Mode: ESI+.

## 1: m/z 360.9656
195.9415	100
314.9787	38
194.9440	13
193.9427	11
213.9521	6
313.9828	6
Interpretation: Reads as inorganic or metal-containing ion. (p = 0.80). Elutes at 4.7 min.

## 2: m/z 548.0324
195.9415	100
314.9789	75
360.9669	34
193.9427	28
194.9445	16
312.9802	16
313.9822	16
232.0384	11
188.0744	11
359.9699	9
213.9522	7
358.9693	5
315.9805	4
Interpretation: Reads as inorganic or metal-containing ion. (p = 0.80). Elutes at 4.7 min.

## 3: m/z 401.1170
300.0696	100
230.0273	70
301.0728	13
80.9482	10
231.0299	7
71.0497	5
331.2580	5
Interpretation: Formula candidates: C20H21N2O5S+ (score 0.83, explains 79%). Top candidate: [M+H]+ of C20H20N2O5S. Assuming C20H21N2O5S+: assigned ions: 300.0696 C16H14NO3S+, 230.0273 C12H8NO2S+, 71.0497 C4H7O+. Elutes at 4.8 min.

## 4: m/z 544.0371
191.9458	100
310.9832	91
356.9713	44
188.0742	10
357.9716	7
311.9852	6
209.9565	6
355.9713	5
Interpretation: Reads as inorganic or metal-containing ion. (p = 0.80). Elutes at 4.7 min.

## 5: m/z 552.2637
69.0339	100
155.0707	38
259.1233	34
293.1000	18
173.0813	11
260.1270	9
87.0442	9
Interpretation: Likely CC(O)CC(=O)OC(C)CC(=O)OC(C)CC(=O)OC(C)CC(=O)OC(C)CC(=O)OC(C)CC(=O)O (C24H38O13, [M+NH4]+). (p = 0.76). Elutes at 4.7 min.
Annotated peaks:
- 69.0339 C4H5O+
- 87.0442 C4H7O2+
- 155.0707 C8H11O3+
- 173.0813 C8H13O4+
Candidates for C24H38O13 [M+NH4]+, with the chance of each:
- CC(O)CC(=O)OC(C)CC(=O)OC(C)CC(=O)OC(C)CC(=O)OC(C)CC(=O)OC(C)CC(=O)O (0.76)
- something else (0.24)

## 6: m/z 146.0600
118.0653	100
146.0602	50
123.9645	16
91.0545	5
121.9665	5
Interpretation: Tentative composition C9H8NO+. This spectrum alone may not be enough to confirm it. (p = 0.84). Elutes at 4.7 min.
Annotated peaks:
- 91.0545 C7H7+ loss of C2HNO
- 118.0653 C8H8N+ loss of CO
- 146.0602 C9H8NO+ (precursor)

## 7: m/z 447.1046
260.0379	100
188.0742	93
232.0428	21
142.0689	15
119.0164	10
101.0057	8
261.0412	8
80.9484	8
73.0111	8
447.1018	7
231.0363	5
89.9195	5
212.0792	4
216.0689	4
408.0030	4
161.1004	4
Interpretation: Formula candidates: C21H23N2O5S2+ (score 0.77, explains 81%). Top candidate: [M+H]+ of C21H22N2O5S2. Assuming C21H23N2O5S2+: main product ions: 260.0379 C13H10NO3S+, 232.0428 C12H10NO2S+, 231.0363 C6H15O5S2+, 216.0689 C9H14NO3S+, 188.0742 C8H14NO2S+, 142.0689 C7H12NS+, 119.0164 C4H7O2S+, 101.0057 C4H5OS+, 73.0111 C3H5S+. Elutes at 4.8 min.

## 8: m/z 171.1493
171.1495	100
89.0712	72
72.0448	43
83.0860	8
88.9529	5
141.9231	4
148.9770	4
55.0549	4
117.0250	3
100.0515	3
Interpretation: Likely formula C9H18N2O ([M+H]+, ion C9H19N2O+). (p = 0.90). Elutes at 4.7 min.
Annotated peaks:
- 55.0549 C4H7+
- 72.0448 C3H6NO+ loss of C6H13N
- 83.0860 C6H11+ loss of C3H8N2O
- 89.0712 C3H9N2O+ loss of C6H10
- 171.1495 C9H19N2O+ (precursor)
Candidates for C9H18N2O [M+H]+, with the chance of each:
- 3-Cyclohexyl-1,1-dimethylurea, CN(C)C(=O)NC1CCCCC1 (0.14)
- something else (0.86)

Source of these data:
Mass spectrometer: Q Exactive
Preparation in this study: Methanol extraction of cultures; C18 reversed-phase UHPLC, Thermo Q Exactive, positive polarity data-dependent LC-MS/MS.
Treatment: iron added
Run type: standard
Study: Cheese culture extracts 20190516
MassIVE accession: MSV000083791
